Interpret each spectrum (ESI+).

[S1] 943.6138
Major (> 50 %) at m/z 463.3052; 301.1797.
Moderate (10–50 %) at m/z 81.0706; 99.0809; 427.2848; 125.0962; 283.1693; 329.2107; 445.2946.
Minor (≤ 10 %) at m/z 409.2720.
Low-mass fragments fit 125.0962 C8H13O+, 99.0809 C6H11O+. No formula scored well. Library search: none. Energy setting: 27.5.

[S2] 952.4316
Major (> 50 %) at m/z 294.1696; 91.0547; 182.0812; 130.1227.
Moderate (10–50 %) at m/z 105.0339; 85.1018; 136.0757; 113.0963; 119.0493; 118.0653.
Assigned ions: 294.1696 C16H24NO4+, 182.0812 C9H12NO3+, 91.0547 C7H7+. Best ion formula, uncertain: C50H66NO17+. Class: Prenol lipids. Energy setting: 27.5.
Structure candidates for C50H65NO17 [M+H]+, most likely first: 32% CCC(C)CCC(=O)NC(c1ccccc1)C(O)C(=O)OC1CC2(O)C(OC(=O)c3ccccc3)C3C4(OC(C)=O)COC4CC(OC4OCC(O)C(O)C4O)C3(C)C(=O)C(O)C(=C1C)C2(C)C; 68% other

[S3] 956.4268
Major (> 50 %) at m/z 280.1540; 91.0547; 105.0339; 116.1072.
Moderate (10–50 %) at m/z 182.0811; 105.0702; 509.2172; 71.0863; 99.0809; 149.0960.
Low-mass fragments fit 149.0960 C10H13O+, 116.1072 C6H14NO+, 105.0702 C8H9+, 99.0809 C6H11O+, 91.0547 C7H7+. Commonly read as 91.0547 (benzyl or tropylium), though other structures fit. No formula scored well. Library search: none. Energy setting: 27.5.

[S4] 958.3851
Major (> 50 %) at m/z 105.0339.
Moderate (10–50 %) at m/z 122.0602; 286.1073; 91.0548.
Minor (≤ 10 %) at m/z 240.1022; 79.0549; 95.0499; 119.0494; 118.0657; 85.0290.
Tentatively CC(=O)OC12COC1CC(OC1OCC(CO)C(O)C1O)C1(C)C(=O)C(O)C3=C(C)C(OC(=O)C(O)C(NC(=O)c4ccccc4)c4ccccc4)CC(O)(C(OC(=O)c4ccccc4)C21)C3(C)C (C51H59NO17, [M+H]+). Class: Prenol lipids. Energy setting: 27.5.
Structure candidates for C51H59NO17 [M+H]+, most likely first: 64% CC(=O)OC12COC1CC(OC1OCC(CO)C(O)C1O)C1(C)C(=O)C(O)C3=C(C)C(OC(=O)C(O)C(NC(=O)c4ccccc4)c4ccccc4)CC(O)(C(OC(=O)c4ccccc4)C21)C3(C)C; 36% other

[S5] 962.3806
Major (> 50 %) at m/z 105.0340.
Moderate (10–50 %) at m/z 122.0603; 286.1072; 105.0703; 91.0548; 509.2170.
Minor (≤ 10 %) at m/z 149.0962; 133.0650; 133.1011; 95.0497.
Assigned ions: 509.2170 C29H33O8+, 286.1072 C16H16NO4+, 122.0603 C7H8NO+, 105.0703 C8H9+, 105.0340 C7H5O+, 91.0548 C7H7+. Ion C50H60NO18+, likely [M+H]+ of C50H59NO18; structure open. Class: Prenol lipids. Energy setting: 27.5.
Structure candidates for C50H59NO18 [M+H]+, most likely first: 37% COC(O)C(OCC(O)O)OC1CC2OCC2(OC(C)=O)C2C(OC(=O)c3ccccc3)C3(O)CC(OC(=O)C(O)C(NC(=O)c4ccccc4)c4ccccc4)C(C)=C(C(O)C(=O)C12C)C3(C)C; 34% COC(O)COC(OC1CC2OCC2(OC(C)=O)C2C(OC(=O)c3ccccc3)C3(O)CC(OC(=O)C(O)C(NC(=O)c4ccccc4)c4ccccc4)C(C)=C(C(O)C(=O)C12C)C3(C)C)C(O)O; 29% other

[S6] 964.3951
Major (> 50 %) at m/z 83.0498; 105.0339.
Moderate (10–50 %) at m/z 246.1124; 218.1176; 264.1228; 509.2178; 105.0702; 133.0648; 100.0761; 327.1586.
[M+H]+ of C50H61NO18; a weak lead is CC=C(C)C(=O)NC(c1ccccc1)C(O)C(=O)OC1CC2(O)C(OC(=O)c3ccccc3)C3C4(OC(C)=O)COC4CC(OC4OCC(O)C(O)C4O)C3(C)C(=O)C(OC(C)=O)C(=C1C)C2(C)C or something close to it. Class: Prenol lipids. Energy setting: 27.5.
Structure candidates for C50H61NO18 [M+H]+, most likely first: 63% CC=C(C)C(=O)NC(c1ccccc1)C(O)C(=O)OC1CC2(O)C(OC(=O)c3ccccc3)C3C4(OC(C)=O)COC4CC(OC4OCC(O)C(O)C4O)C3(C)C(=O)C(OC(C)=O)C(=C1C)C2(C)C; 37% other

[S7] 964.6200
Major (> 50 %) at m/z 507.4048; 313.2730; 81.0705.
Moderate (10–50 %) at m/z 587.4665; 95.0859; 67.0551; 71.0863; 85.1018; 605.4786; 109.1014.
Low-mass fragments fit 109.1014 C8H13+, 95.0859 C7H11+. No formula scored well. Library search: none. Energy setting: 27.5.

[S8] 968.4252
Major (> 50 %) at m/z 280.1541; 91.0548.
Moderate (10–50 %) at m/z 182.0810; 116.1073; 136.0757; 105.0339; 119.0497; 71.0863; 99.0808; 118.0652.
Low-mass fragments fit 136.0757 C8H10NO+, 118.0652 C8H8N+, 116.1073 C6H14NO+, 99.0808 C6H11O+. Commonly read as 136.0757 (tyrosine immonium), though other structures fit. No formula scored well. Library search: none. Energy setting: 27.5.

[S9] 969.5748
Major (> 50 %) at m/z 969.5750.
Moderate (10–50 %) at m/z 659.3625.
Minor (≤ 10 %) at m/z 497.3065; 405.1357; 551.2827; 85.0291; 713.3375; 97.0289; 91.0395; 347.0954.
Ion C49H86NaO17+, likely [M+Na]+ of C49H86O17; structure open. Energy setting: 27.5.

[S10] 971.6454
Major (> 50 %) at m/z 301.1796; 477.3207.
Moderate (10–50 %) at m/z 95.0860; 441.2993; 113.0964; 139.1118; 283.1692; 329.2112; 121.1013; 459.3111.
Low-mass fragments fit 139.1118 C9H15O+, 121.1013 C9H13+, 113.0964 C7H13O+, 95.0860 C7H11+. No formula scored well. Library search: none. Energy setting: 27.5.

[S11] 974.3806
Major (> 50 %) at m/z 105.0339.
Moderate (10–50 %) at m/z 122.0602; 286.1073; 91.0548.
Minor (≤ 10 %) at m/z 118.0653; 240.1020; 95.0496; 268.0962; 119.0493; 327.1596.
[M+H]+ of C51H59NO18; a weak lead is CC(=O)OC12COC1CC(O)C1(C)C(=O)C(OC3OC(CO)C(O)C(O)C3O)C3=C(C)C(OC(=O)C(O)C(NC(=O)c4ccccc4)c4ccccc4)CC(O)(C(OC(=O)c4ccccc4)C21)C3(C)C or something close to it. Class: Prenol lipids. Energy setting: 27.5.
Structure candidates for C51H59NO18 [M+H]+, most likely first: 42% CC(=O)OC12COC1CC(O)C1(C)C(=O)C(OC3OC(CO)C(O)C(O)C3O)C3=C(C)C(OC(=O)C(O)C(NC(=O)c4ccccc4)c4ccccc4)CC(O)(C(OC(=O)c4ccccc4)C21)C3(C)C; 8% CC(=O)OC12COC1CC(OC1OC(CO)C(O)C(O)C1O)C1(C)C(=O)C(O)C3=C(C)C(OC(=O)C(O)C(NC(=O)c4ccccc4)c4ccccc4)CC(O)(C(OC(=O)c4ccccc4)C21)C3(C)C (in silico); 3% CC(=O)OC1C(=O)C2(C)C(OC3OC(CO)C(O)C(O)C3O)CC3OCC3(O)C2C(OC(=O)c2ccccc2)C2(O)CC(OC(=O)C(O)C(NC(=O)c3ccccc3)c3ccccc3)C(C)=C1C2(C)C (in silico); 47% other

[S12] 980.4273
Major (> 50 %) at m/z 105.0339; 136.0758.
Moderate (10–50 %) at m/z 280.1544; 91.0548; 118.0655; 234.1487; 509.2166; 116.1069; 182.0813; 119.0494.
[M+H]+ of C51H65NO18; a weak lead is CCCCCC(=O)NC(c1ccccc1)C(O)C(=O)OC1CC2(O)C(OC(=O)c3ccccc3)C3C4(OC(C)=O)COC4CC(OC4OCC(O)C(O)C4O)C3(C)C(=O)C(OC(C)=O)C(=C1C)C2(C)C or something close to it. Class: Prenol lipids. Energy setting: 27.5.
Structure candidates for C51H65NO18 [M+H]+, most likely first: 63% CCCCCC(=O)NC(c1ccccc1)C(O)C(=O)OC1CC2(O)C(OC(=O)c3ccccc3)C3C4(OC(C)=O)COC4CC(OC4OCC(O)C(O)C4O)C3(C)C(=O)C(OC(C)=O)C(=C1C)C2(C)C; 4% CCCCCC(=O)NC(c1ccccc1)C(O)C(=O)OC1CC2(O)C(OC(=O)c3ccccc3)C3C4(OC(C)=O)COC4CC(OC4OC(CO)C(O)C4O)C3(C)C(=O)C(OC(C)=O)C(=C1C)C2(C)C; 4% CCCCCC(=O)NC(c1ccccc1)C(O)C(=O)OC1CC2(OC3OCC(O)C(O)C3O)C(OC(=O)c3ccccc3)C3C4(OC(C)=O)COC4CC(O)C3(C)C(=O)C(OC(C)=O)C(=C1C)C2(C)C (in silico); 29% other

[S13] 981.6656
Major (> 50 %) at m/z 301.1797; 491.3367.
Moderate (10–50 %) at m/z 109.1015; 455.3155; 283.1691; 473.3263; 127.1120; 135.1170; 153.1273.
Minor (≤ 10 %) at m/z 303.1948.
Best ion formula, uncertain: C58H93O12+. Energy setting: 27.5.

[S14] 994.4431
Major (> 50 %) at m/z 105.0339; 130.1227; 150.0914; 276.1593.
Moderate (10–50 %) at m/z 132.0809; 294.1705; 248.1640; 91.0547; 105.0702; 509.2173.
Peaks explained: 276.1593 C16H22NO3+, 150.0914 C9H12NO+, 130.1227 C7H16NO+, 105.0339 C7H5O+. Ion C52H68NO18+, likely [M+H]+ of C52H67NO18; structure open. Class: Prenol lipids. Energy setting: 27.5.
Structure candidates for C52H67NO18 [M+H]+, most likely first: 13% CCCCCC(=O)N(C)C(c1ccccc1)C(O)C(=O)OC1CC2(O)C(OC(=O)c3ccccc3)C3C4(OC(C)=O)COC4CC(OC4OCC(O)C(O)C4O)C3(C)C(=O)C(OC(C)=O)C(=C1C)C2(C)C; 4% COC1C(=O)C2(C)C(OC)CC3OCC3(OC(C)=O)C2C(OC(=O)c2ccccc2)C2(O)CC(OC(=O)C(OC(=O)OCC3COC(C)(C)O3)C(NC(=O)OC(C)(C)C)c3ccccc3)C(C)=C1C2(C)C; 83% other

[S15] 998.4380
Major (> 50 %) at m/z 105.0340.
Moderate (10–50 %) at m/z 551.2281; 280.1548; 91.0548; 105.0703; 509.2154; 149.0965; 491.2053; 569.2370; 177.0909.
Low-mass fragments fit 149.0965 C10H13O+, 105.0703 C8H9+. No formula scored well. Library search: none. Energy setting: 27.5.

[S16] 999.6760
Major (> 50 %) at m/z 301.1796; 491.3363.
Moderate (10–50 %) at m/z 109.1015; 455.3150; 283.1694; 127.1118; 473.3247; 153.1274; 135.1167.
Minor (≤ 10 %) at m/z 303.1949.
Low-mass fragments fit 153.1274 C10H17O+, 135.1167 C10H15+, 127.1118 C8H15O+, 109.1015 C8H13+. No formula scored well. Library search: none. Energy setting: 27.5.

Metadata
Organism listed for the study: Taxus wallichiana var. chinensis
MS platform: Q Exactive
Study: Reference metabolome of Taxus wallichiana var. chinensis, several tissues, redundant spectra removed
